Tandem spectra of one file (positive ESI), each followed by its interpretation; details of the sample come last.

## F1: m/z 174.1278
174.1279	100	C12H16N+ precursor
159.1042	7	C11H13N+•
158.0944	2
146.0600	3
144.0806	2	C10H10N+ (loss of C2H6)
132.0811	25	C9H10N+ (loss of C3H6)
130.0976	3
128.1071	8
118.0652	7	C8H8N+ (loss of C4H8)
116.0707	13
86.0965	7	C5H12N+ (loss of C7H4)
72.0811	31	C4H10N+ (loss of C8H6)
70.0655	31	C4H8N+ (loss of C8H8)
60.0561	11
Annotation: C12H16N+; most likely C12H15N as [M+H]+. No structure assigned. Eluted at 1.4 min.
Chance of each structure for C12H15N [M+H]+: 2,2,4-Trimethyl-1,2-dihydroquinoline, CC1=CC(C)(C)Nc2ccccc21 0.18; none of these 0.82

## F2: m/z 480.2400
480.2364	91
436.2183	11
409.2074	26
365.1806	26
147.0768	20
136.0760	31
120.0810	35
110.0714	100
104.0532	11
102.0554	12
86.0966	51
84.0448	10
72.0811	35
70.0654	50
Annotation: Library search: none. Formula: undetermined. Small ions: 147.0768 C5H11N2O3+, 136.0760 C8H10NO+, 120.0810 C8H10N+, 110.0714 C5H8N3+, 102.0554 C4H8NO2+, 86.0966 C5H12N+, 84.0448 C4H6NO+, 72.0811 C4H10N+, 70.0654 C4H8N+. Often a marker: 136.0760 (tyrosine immonium), 120.0810 (phenylalanine immonium), 110.0714 (histidine immonium); isomers are possible. Eluted at 1.4 min.

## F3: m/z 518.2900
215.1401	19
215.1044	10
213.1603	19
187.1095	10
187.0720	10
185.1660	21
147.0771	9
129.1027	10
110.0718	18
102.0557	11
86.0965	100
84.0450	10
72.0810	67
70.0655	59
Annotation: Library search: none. Formula: undetermined. Small ions: 147.0771 C5H11N2O3+, 86.0965 C5H12N+, 84.0450 C4H6NO+, 72.0810 C4H10N+, 70.0655 C4H8N+. Often a marker: 86.0965 (leucine or isoleucine immonium), 70.0655 (proline immonium); isomers are possible. Eluted at 1.4 min.

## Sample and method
Organism: Mus musculus
MS platform: Q Exactive
Extract: methanol-water (1:1)
Material: duodenum
Method: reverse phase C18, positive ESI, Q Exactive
Dataset: ABX 3D Mouse Plates 1-16
